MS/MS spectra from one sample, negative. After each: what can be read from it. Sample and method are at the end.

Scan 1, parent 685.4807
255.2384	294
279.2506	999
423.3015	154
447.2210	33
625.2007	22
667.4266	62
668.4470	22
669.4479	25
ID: Ion formula probably C38H70O8P-. A better scan would help confirm this. Some main peaks are unassigned, so the spectrum may be mixed. Elutes at 5987 s. CE 35.

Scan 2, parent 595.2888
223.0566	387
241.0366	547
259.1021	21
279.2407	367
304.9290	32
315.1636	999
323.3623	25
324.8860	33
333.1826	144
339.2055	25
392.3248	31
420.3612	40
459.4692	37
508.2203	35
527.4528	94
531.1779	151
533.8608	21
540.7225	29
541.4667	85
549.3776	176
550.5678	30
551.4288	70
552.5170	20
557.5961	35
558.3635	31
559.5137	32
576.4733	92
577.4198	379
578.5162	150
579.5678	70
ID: No annotation. Elutes at 5988 s. CE 35.

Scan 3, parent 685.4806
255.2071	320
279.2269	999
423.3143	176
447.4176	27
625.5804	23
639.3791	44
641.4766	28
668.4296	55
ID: Ion formula probably C38H70O8P-. A better scan would help confirm this. Elutes at 5990 s. CE 35.

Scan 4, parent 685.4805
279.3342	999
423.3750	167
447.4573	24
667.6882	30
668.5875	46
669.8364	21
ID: Ion formula probably C38H70O8P-. A better scan would help confirm this. Some main peaks are unassigned, so the spectrum may be mixed. Elutes at 5992 s. CE 35.

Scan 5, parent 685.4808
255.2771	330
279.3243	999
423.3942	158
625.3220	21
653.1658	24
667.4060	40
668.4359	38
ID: Ion formula probably C38H70O8P-. A better scan would help confirm this. Some main peaks are unassigned, so the spectrum may be mixed. Elutes at 5995 s. CE 35.

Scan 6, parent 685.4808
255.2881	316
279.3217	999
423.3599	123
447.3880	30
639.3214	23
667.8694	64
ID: Ion formula probably C38H70O8P-. Some main peaks are unassigned, so the spectrum may be mixed. Elutes at 5998 s. CE 35.

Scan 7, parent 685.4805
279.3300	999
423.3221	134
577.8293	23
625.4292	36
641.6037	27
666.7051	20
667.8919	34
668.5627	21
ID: Ion formula probably C38H70O8P-. A better scan would help confirm this. Some main peaks are unassigned, so the spectrum may be mixed. Elutes at 6001 s. CE 35.

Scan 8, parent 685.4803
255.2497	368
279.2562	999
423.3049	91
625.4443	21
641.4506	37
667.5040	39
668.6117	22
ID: Ion formula probably C38H70O8P-. A better scan would help confirm this. Some main peaks are unassigned, so the spectrum may be mixed. Elutes at 6003 s. CE 35.

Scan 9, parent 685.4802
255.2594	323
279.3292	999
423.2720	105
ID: Ion formula probably C38H70O8P-. A better scan would help confirm this. Some main peaks are unassigned, so the spectrum may be mixed. Elutes at 6006 s. CE 35.

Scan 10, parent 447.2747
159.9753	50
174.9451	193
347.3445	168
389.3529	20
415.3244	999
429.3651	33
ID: Ion formula probably C26H39O6-. Some main peaks are unassigned, so the spectrum may be mixed. Elutes at 6007 s. CE 35.

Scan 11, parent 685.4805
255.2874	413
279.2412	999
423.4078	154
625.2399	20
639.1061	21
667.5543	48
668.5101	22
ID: Composition C38H70O8P-; not identified further. A better scan would help confirm this. Some main peaks are unassigned, so the spectrum may be mixed. Elutes at 6008 s. CE 35.

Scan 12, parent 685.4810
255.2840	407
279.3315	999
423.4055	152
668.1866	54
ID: Composition C38H70O8P-; not identified further. A better scan would help confirm this. Some main peaks are unassigned, so the spectrum may be mixed. Elutes at 6011 s. CE 35.

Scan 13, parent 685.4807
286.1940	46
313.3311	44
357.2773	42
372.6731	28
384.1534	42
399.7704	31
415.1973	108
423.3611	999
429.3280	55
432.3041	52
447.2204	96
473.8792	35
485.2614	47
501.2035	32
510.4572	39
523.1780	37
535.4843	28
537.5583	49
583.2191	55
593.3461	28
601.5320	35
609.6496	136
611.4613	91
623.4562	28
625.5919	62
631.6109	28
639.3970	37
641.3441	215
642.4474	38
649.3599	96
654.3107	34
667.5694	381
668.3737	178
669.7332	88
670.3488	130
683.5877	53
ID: Composition C38H70O8P-; not identified further. A better scan would help confirm this. Some main peaks are unassigned, so the spectrum may be mixed. Elutes at 6013 s. CE 35.

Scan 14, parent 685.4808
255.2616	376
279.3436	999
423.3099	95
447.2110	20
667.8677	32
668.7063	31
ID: Composition C38H70O8P-; not identified further. A better scan would help confirm this. Some main peaks are unassigned, so the spectrum may be mixed. Elutes at 6016 s. CE 35.

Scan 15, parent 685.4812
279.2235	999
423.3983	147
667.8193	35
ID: Ion C38H70O8P-, likely [M-H]- of C38H71O8P; structure open. Class: Glycerophospholipids. A better scan would help confirm this. Elutes at 6018 s. CE 35.
Peak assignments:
423.3983 C31H51-

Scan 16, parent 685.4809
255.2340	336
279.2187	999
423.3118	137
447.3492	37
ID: Ion C38H70O8P-, likely [M-H]- of C38H71O8P; structure open. A better scan would help confirm this. Elutes at 6021 s. CE 35.
Peak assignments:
423.3118 C25H43O5-
279.2187 C14H31O5-
255.2340 C16H31O2-

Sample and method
Listed for the study as a whole: Petroselinum crispum, blank sample
Instrument: LTQ-FT (Thermo Fisher Scientific)
Run details: treatment: cultivation shelf grown; cultivar: Paramount; tissue: root; organism: Petroselinum crispum
Dataset: LC-MS analysis of parsley
